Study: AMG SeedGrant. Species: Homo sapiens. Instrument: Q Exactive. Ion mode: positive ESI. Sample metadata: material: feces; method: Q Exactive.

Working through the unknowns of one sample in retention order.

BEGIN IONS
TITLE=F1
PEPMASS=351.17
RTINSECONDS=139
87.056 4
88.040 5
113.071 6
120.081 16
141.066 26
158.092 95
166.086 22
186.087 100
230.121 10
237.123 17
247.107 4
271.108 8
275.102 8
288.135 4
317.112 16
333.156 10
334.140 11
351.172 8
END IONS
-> Fragments with one fitting formula: 158.092 C6H12N3O2+, 141.066 C6H9N2O2+, 120.081 C8H10N+. Often a marker: 120.081 (phenylalanine immonium); isomers are possible.

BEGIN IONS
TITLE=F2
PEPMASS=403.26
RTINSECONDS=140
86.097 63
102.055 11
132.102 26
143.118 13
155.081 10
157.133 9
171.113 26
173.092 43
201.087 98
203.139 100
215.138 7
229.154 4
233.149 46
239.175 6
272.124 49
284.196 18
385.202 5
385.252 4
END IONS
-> Fragments with one fitting formula: 173.092 C7H13N2O3+, 132.102 C6H14NO2+, 86.097 C5H12N+. Often a marker: 86.097 (leucine or isoleucine immonium); isomers are possible.

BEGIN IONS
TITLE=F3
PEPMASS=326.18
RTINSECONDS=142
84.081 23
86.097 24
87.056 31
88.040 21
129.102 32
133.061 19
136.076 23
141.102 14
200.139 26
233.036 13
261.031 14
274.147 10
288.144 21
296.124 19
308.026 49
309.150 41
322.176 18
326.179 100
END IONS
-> Fragments with one fitting formula: 129.102 C6H13N2O+, 87.056 C3H7N2O+, 86.097 C5H12N+. Often a marker: 86.097 (leucine or isoleucine immonium); isomers are possible.

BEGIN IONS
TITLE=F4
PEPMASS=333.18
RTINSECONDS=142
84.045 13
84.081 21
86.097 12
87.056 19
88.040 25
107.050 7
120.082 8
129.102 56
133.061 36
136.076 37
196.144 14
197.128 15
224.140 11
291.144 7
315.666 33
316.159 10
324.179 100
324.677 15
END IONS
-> Fragments with one fitting formula: 136.076 C8H10NO+, 129.102 C6H13N2O+, 88.040 C3H6NO2+. Often a marker: 136.076 (tyrosine immonium); isomers are possible.

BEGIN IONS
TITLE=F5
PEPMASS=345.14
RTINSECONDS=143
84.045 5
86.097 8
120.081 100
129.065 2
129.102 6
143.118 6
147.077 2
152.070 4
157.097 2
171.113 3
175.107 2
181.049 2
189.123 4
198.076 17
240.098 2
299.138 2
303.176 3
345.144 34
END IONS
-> Fragments with one fitting formula: 129.102 C6H13N2O+, 120.081 C8H10N+, 86.097 C5H12N+. Often a marker: 120.081 (phenylalanine immonium); isomers are possible.

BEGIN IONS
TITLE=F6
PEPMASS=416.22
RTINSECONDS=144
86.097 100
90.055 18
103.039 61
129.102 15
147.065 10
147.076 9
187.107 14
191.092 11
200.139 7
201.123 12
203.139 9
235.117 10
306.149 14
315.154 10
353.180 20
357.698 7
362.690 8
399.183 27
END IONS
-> Fragments with one fitting formula: 103.039 C4H7O3+, 90.055 C3H8NO2+, 86.097 C5H12N+. Often a marker: 86.097 (leucine or isoleucine immonium); isomers are possible.

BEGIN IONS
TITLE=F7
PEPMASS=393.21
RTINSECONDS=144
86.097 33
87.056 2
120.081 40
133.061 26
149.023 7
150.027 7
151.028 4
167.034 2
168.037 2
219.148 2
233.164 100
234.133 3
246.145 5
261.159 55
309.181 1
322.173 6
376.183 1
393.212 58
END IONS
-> Fragments with one fitting formula: 120.081 C8H10N+, 86.097 C5H12N+. Often a marker: 120.081 (phenylalanine immonium), 86.097 (leucine or isoleucine immonium); isomers are possible.

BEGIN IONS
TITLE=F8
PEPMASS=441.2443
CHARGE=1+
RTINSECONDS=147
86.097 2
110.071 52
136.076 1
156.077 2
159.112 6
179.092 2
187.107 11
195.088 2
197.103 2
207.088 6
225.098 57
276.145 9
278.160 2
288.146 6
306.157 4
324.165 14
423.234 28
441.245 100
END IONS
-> Fragments with one fitting formula: 110.071 C5H8N3+. Often a marker: 110.071 (histidine immonium); isomers are possible.
